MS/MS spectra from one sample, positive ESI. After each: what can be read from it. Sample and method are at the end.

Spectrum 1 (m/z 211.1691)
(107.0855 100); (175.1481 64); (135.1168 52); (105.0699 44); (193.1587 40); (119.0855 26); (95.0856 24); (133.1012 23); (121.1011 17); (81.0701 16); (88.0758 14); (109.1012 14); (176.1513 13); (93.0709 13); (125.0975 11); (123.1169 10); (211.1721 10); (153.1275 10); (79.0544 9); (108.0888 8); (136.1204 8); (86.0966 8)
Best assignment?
Mass differences fit H2O to 193.1587, 2 H2O to 175.1481. C13H23O2+; most likely C13H22O2 as [M+H]+. No structure assigned. Confidence 0.87. RT 6.0 min.

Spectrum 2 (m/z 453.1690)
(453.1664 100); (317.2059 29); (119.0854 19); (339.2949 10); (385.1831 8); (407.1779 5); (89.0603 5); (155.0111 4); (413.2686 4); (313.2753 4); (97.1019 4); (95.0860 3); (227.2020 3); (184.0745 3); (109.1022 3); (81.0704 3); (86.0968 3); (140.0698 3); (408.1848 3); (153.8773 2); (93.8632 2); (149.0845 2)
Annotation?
Low-mass fragments fit 119.0854 C9H11+, 109.1022 C8H13+, 97.1019 C7H13+, 95.0860 C7H11+, 89.0603 C4H9O2+. Possible markers: 89.0603 (polyethylene glycol unit). No confident formula. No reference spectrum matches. RT 6.0 min.

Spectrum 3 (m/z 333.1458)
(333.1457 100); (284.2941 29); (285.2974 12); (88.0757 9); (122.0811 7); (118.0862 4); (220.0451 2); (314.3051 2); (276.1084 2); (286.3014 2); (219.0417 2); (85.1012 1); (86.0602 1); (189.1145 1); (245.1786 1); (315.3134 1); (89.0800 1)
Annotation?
Ion formula C20H22NaO3+; adduct and structure open. Another ion of the same compound would help confirm this. RT 6.1 min.

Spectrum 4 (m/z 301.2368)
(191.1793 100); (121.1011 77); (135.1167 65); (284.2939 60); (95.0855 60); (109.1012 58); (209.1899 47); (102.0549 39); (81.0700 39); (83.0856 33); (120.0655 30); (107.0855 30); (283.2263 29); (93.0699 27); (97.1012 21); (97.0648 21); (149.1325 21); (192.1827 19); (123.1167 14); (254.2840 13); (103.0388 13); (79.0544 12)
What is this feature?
Mass differences fit H2O to 283.2263. Tentatively the lipid MG 14:1 (C17H32O4, [M+H]+). Confidence 0.57. RT 6.1 min.

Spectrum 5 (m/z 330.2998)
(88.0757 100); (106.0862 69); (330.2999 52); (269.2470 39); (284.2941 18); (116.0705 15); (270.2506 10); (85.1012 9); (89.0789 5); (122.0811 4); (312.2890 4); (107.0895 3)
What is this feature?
Mass differences fit CH2O2 to 284.2941. [M+H]+ of C19H39NO3; a weak lead is N,N-bis(2-hydroxyethyl)pentadecanamide, CCCCCCCCCCCCCCC(=O)N(CCO)CCO or something close to it. Likely class: Fatty Acyls. Confidence 0.53. RT 6.1 min.
Candidates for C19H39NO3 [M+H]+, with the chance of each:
  0.53 N,N-bis(2-hydroxyethyl)pentadecanamide, CCCCCCCCCCCCCCC(=O)N(CCO)CCO
  0.47 not listed

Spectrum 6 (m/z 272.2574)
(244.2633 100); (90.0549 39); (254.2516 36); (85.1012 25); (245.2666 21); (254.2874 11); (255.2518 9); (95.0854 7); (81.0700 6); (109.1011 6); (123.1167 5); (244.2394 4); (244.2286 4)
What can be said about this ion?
Mass differences fit CO to 244.2633. Low-mass fragments fit 90.0549 C3H8NO2+, 85.1012 C6H13+. No confident formula. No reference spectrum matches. RT 6.2 min.

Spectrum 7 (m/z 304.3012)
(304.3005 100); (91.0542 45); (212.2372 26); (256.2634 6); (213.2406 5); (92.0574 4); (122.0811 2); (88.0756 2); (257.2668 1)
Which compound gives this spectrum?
Likely Benzododecinium, CCCCCCCCCCCC[N+](C)(C)Cc1ccccc1 or a close isomer (C21H38N, [M]+). Likely class: Benzene and substituted derivatives. This scan alone may not settle the call. Confidence 0.89. RT 6.2 min.
Candidates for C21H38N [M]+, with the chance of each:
  0.89 Benzododecinium, CCCCCCCCCCCC[N+](C)(C)Cc1ccccc1
  0.11 not listed

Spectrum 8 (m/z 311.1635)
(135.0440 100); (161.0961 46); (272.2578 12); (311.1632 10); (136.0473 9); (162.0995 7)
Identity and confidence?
Likely Avobenzone, COc1ccc(C(=O)CC(=O)c2ccc(C(C)(C)C)cc2)cc1 (C20H22O3, [M+H]+). Likely class: Linear 1,3-diarylpropanoids. Confidence 0.70. RT 6.2 min.
Candidates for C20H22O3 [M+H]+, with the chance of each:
  0.70 Avobenzone, COc1ccc(C(=O)CC(=O)c2ccc(C(C)(C)C)cc2)cc1
  0.30 not listed

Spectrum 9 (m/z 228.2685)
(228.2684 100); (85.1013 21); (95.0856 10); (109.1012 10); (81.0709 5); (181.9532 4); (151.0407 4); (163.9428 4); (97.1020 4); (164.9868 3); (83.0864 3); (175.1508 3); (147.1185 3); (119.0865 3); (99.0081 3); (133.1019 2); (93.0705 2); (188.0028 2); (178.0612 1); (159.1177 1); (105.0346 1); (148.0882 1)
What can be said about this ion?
Ion formula C15H34N+; adduct and structure open. RT 6.2 min.

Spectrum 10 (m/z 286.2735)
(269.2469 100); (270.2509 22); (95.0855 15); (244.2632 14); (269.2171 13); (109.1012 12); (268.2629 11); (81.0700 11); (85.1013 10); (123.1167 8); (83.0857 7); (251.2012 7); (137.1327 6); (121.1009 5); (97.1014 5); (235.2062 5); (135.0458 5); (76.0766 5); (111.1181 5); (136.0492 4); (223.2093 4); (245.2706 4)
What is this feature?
Mass differences fit NH3 to 269.2469, H2O to 268.2629, C2H2O to 244.2632. Likely Pentadecanoyl Ethanolamide, CCCCCCCCCCCCCCC(=O)NCCO or a close isomer (C17H35NO2, [M+H]+). Confidence 0.76. RT 6.2 min.
Candidates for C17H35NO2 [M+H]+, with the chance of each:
  0.10 Pentadecanoyl Ethanolamide, CCCCCCCCCCCCCCC(=O)NCCO
  0.90 not listed

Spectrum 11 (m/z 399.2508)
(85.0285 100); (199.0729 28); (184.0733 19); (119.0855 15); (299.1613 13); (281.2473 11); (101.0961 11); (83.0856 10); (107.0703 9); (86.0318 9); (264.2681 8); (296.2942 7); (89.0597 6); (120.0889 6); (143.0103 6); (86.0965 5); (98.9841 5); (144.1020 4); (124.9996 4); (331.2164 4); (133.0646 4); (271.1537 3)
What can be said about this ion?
Likely Tri(butoxyethyl)phosphate, CCCCOCCOP(=O)(OCCOCCCC)OCCOCCCC or a close isomer (C18H39O7P, [M+H]+). Confidence 0.76. RT 6.2 min.
Candidates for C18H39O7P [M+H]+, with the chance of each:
  0.46 Tri(butoxyethyl)phosphate, CCCCOCCOP(=O)(OCCOCCCC)OCCOCCCC
  0.54 not listed

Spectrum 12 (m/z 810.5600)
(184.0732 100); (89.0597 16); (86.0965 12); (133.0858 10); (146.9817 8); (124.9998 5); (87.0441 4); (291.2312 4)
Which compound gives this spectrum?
Low-mass fragments fit 89.0597 C4H9O2+, 86.0965 C5H12N+. Possible markers: 89.0597 (polyethylene glycol unit). No confident formula. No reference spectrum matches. RT 6.2 min.

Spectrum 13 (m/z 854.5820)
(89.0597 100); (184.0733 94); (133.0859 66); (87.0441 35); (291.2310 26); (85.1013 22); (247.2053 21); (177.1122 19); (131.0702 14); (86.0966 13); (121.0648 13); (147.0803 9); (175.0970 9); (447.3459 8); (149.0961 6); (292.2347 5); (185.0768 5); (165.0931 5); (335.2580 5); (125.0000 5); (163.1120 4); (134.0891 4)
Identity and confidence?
Low-mass fragments fit 89.0597 C4H9O2+, 87.0441 C4H7O2+, 86.0966 C5H12N+, 85.1013 C6H13+. Possible markers: 89.0597 (polyethylene glycol unit). No confident formula. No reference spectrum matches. RT 6.2 min.

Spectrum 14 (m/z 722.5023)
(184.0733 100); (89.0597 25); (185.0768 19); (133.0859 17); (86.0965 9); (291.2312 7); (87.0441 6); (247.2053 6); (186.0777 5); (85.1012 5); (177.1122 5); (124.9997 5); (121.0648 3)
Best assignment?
Low-mass fragments fit 89.0597 C4H9O2+, 87.0441 C4H7O2+, 86.0965 C5H12N+, 85.1012 C6H13+. Possible markers: 89.0597 (polyethylene glycol unit). No confident formula. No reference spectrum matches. RT 6.3 min.

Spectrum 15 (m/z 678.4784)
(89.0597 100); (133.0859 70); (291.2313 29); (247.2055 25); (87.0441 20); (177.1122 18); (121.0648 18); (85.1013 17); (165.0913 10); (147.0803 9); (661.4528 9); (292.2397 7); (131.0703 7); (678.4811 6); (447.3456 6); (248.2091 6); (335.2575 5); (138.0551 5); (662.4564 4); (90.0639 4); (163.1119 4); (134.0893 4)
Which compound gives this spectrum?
[M+NH4]+ of C35H64O11; a weak lead is CCCCCCCCCc1ccc(OCCOCCOCCOCCOCCOCCOCCOCCOCCOCCO)cc1 or something close to it. Likely class: Phenol ethers. Confidence 0.52. RT 6.3 min.
Candidates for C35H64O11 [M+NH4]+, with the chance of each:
  0.18 CCCCCCCCCc1ccc(OCCOCCOCCOCCOCCOCCOCCOCCOCCOCCO)cc1
  0.14 CCCCCCC(C)(C)c1ccc(OCCOCCOCCOCCOCCOCCOCCOCCOCCOCCO)cc1
  0.06 CC(C)CC(C)CC(C)c1ccc(OCCOCCOCCOCCOCCOCCOCCOCCOCCOCCO)cc1
  0.62 not listed

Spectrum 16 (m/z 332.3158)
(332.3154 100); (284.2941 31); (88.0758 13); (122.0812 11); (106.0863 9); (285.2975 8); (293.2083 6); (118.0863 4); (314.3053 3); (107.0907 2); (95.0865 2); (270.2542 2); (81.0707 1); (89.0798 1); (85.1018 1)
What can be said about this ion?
C19H42NO3+; most likely C19H41NO3 as [M+H]+. No structure assigned. Confidence 0.74. RT 6.3 min.
Candidates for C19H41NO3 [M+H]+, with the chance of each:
  0.20 CCCCCCCCCCCCCCC[N+]([O-])(CCO)CCO (in silico)
  0.80 not listed

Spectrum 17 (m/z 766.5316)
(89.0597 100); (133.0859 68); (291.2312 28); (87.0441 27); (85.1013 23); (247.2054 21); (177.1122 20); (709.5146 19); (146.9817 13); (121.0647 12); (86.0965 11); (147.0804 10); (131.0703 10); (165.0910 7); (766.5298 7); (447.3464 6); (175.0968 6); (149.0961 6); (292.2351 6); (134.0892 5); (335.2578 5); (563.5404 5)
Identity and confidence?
[M+NH4]+ of C39H72O13; a weak lead is CCCCCCCCCc1ccc(OCCOCCOCCOCCOCCOCCOCCOCCOCCOCCOCCOCCO)cc1 or something close to it. Confidence 0.52. RT 6.3 min.
Candidates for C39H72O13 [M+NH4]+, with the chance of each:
  0.33 CCCCCCCCCc1ccc(OCCOCCOCCOCCOCCOCCOCCOCCOCCOCCOCCOCCO)cc1
  0.04 CCCCCCC(C)(C)c1ccc(OCCOCCOCCOCCOCCOCCOCCOCCOCCOCCOCCOCCO)cc1
  0.63 not listed

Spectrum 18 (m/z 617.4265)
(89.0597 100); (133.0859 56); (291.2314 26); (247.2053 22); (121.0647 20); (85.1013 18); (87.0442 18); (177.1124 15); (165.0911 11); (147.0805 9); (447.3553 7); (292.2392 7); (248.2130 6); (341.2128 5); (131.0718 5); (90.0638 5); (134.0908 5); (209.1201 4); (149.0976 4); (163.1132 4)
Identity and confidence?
Likely Nonoxynol-9, CCCCCCCCCc1ccc(OCCOCCOCCOCCOCCOCCOCCOCCOCCO)cc1 (C33H60O10, [M+H]+). Likely class: Phenol ethers. Confidence 0.73. RT 6.4 min.
Candidates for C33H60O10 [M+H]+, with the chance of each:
  0.73 Nonoxynol-9, CCCCCCCCCc1ccc(OCCOCCOCCOCCOCCOCCOCCOCCOCCO)cc1
  0.04 CCC(C)CC(C)(CC)c1ccc(OCCOCCOCCOCCOCCOCCOCCOCCOCCO)cc1
  0.23 not listed

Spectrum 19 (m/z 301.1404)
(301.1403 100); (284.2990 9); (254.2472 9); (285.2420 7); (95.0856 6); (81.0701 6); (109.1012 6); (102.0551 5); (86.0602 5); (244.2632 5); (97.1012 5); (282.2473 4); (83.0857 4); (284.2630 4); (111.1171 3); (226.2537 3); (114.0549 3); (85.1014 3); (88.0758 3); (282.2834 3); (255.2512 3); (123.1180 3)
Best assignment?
Best ion formula, uncertain: C16H22NaO4+. This scan alone may not settle the call. RT 6.4 min.

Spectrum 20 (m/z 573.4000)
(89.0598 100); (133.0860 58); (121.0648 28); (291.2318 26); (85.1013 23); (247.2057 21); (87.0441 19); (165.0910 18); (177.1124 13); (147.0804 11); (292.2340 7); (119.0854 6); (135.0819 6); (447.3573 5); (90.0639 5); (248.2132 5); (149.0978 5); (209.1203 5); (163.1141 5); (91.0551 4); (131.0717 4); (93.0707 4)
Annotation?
[M+H]+ of C31H56O9; a weak lead is CCCCCCCCCc1ccc(OCCOCCOCCOCCOCCOCCOCCOCCO)cc1 or something close to it. Likely class: Phenol ethers. Confidence 0.52. RT 6.4 min.
Candidates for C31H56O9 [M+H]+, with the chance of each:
  0.25 CCCCCCCCCc1ccc(OCCOCCOCCOCCOCCOCCOCCOCCO)cc1
  0.06 CCCCCCC(C)(C)c1ccc(OCCOCCOCCOCCOCCOCCOCCOCCO)cc1
  0.03 CCC(C)CCC(CC)c1ccc(OCCOCCOCCOCCOCCOCCOCCOCCO)cc1
  0.66 not listed

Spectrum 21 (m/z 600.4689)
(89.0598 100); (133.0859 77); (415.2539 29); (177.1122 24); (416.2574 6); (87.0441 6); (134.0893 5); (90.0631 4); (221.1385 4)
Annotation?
Likely Polidocanol, CCCCCCCCCCCCOCCOCCOCCOCCOCCOCCOCCOCCOCCO or a close isomer (C30H62O10, [M+NH4]+). Likely class: Organooxygen compounds. Confidence 0.72. RT 6.4 min.
Candidates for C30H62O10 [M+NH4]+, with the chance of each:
  0.72 Polidocanol, CCCCCCCCCCCCOCCOCCOCCOCCOCCOCCOCCOCCOCCO
  0.28 not listed

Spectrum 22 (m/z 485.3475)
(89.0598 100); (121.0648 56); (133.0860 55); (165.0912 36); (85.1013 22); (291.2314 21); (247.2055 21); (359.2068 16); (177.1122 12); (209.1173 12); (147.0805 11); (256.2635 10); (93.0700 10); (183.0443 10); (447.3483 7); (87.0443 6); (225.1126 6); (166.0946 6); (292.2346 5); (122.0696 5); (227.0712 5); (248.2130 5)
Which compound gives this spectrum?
[M+H]+ of C27H48O7; a weak lead is CCCCCCCCCc1ccc(OCCOCCOCCOCCOCCOCCO)cc1 or something close to it. Likely class: Benzene and substituted derivatives. Confidence 0.51. RT 6.4 min.
Candidates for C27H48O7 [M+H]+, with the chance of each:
  0.12 CCCCCCCCCc1ccc(OCCOCCOCCOCCOCCOCCO)cc1
  0.12 CCCCCCC(C)(C)c1ccc(OCCOCCOCCOCCOCCOCCO)cc1
  0.76 not listed

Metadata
Organisms in the study include: Homo sapiens, Propionibacterium acnes
Acquired on: Q Exactive
Preparation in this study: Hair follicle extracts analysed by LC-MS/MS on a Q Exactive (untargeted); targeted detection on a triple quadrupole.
Study: hair follicles propimycin detection
Repository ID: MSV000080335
